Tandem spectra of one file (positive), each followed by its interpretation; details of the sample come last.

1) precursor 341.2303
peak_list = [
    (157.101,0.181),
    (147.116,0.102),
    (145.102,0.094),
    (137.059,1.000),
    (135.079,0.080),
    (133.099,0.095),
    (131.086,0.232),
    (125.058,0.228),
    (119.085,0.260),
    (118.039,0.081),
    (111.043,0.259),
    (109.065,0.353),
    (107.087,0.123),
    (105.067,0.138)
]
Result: Tentative composition C19H33O5+. Another ion of the same compound would help confirm this. RT 671 s.
Annotated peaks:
- m/z 109.065 C7H9O+
- m/z 111.043 C6H7O2+
- m/z 119.085 C9H11+
- m/z 125.058 C7H9O2+
- m/z 131.086 C10H11+
- m/z 135.079 C9H11O+
- m/z 137.059 C8H9O2+
- m/z 145.102 C11H13+
- m/z 147.116 C11H15+
- m/z 157.101 C12H13+

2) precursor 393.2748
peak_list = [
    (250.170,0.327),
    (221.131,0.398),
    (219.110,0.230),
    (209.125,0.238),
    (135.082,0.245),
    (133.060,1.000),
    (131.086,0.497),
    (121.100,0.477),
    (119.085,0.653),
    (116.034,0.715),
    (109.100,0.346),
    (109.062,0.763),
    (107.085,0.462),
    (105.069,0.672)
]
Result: Likely the lipid FA 18:3 amide of asparagine (C22H36N2O4, [M+H]+). RT 671 s.
Annotated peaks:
- m/z 105.069 C8H9+
- m/z 107.085 C8H11+
- m/z 109.100 C8H13+
- m/z 116.034 C4H6NO3+
- m/z 119.085 C9H11+
- m/z 131.086 C10H11+
- m/z 133.060 C4H9N2O3+

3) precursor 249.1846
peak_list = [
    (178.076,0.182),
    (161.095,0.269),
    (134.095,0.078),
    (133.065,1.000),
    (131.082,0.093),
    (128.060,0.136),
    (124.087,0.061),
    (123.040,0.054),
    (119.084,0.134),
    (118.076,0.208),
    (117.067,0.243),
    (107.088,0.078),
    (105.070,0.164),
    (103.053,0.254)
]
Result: C16H25O2+; most likely C16H24O2 as [M+H]+. No structure assigned. RT 671 s.
Annotated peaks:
- m/z 103.053 C8H7+
- m/z 105.070 C8H9+
- m/z 119.084 C9H11+
- m/z 133.065 C9H9O+
- m/z 161.095 C11H13O+ loss of C5H12O

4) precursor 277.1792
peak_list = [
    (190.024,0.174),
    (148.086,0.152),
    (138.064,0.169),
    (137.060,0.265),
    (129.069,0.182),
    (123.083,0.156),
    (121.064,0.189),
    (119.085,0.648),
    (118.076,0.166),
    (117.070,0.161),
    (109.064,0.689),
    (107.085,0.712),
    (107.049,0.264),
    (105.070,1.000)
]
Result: C17H25O3+; most likely C17H24O3 as [M+H]+. No structure assigned. RT 672 s.
Annotated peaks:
- m/z 105.070 C8H9+
- m/z 107.049 C7H7O+
- m/z 107.085 C8H11+
- m/z 109.064 C7H9O+
- m/z 117.070 C9H9+
- m/z 119.085 C9H11+
- m/z 121.064 C8H9O+
- m/z 129.069 C10H9+
- m/z 137.060 C8H9O2+

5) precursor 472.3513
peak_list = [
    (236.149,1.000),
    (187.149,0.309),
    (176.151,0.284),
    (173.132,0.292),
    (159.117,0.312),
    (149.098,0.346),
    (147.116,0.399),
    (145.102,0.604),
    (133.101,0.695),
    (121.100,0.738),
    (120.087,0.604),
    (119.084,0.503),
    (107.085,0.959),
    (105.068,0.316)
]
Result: C30H47O4+; most likely C30H46O4 as [M+H]+. No structure assigned. The selected precursor is its M+1 isotope peak. RT 676 s.

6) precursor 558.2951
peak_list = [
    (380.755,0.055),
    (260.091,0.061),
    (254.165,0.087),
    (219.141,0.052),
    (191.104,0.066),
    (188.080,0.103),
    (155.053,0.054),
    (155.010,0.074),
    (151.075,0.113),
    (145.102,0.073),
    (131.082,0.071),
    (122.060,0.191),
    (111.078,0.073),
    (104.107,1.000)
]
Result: Tentative composition C26H50KNO7P+. Another ion of the same compound would help confirm this. RT 677 s.
Annotated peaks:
- m/z 104.107 C5H14NO+
- m/z 122.060 C7H8NO+
- m/z 145.102 C11H13+
- m/z 151.075 C9H11O2+

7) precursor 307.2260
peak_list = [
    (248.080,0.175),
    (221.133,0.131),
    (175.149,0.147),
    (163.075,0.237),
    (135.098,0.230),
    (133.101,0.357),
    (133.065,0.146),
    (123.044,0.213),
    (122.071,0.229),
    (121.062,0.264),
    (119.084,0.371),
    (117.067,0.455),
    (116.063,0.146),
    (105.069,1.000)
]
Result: C19H31O3+; most likely C19H30O3 as [M+H]+. No structure assigned. RT 677 s.
Chance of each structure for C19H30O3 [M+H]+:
- dihydromonacolin L, CC1CCC2C(C=CC(C)C2CCC2CC(O)CC(=O)O2)C1 (0.38)
- Oxandrolone, CC12COC(=O)CC1CCC1C2CCC2(C)C1CCC2(C)O (0.06)
- none of these (0.56)
Annotated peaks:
- m/z 105.069 C8H9+
- m/z 119.084 C9H11+
- m/z 123.044 C7H7O2+
- m/z 133.065 C9H9O+
- m/z 163.075 C10H11O2+
- m/z 175.149 C13H19+

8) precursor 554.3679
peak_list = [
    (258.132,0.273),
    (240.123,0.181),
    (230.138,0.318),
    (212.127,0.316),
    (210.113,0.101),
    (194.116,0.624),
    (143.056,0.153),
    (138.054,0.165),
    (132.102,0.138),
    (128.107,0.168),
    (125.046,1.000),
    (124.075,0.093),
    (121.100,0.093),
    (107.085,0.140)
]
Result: Tentative composition C30H52NO8+. The call may need more than this one scan. RT 679 s.
Annotated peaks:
- m/z 107.085 C8H11+
- m/z 124.075 C7H10NO+
- m/z 128.107 C7H14NO+
- m/z 132.102 C6H14NO2+
- m/z 138.054 C7H8NO2+
- m/z 194.116 C11H16NO2+
- m/z 210.113 C11H16NO3+
- m/z 212.127 C11H18NO3+
- m/z 230.138 C11H20NO4+
- m/z 240.123 C12H18NO4+
- m/z 258.132 C12H20NO5+

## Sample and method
Organism: Oldenlandia diffusa
Mass spectrometer: 6545 Q-TOF LC/MS
Preparation in this study: 50% ethanol extract; LC-Q-TOF (Agilent 6545), positive ion mode, data-dependent acquisition.
Run details: extract: 50% ethanol; material: herbal medicine (traditional Chinese medicine) extract
Data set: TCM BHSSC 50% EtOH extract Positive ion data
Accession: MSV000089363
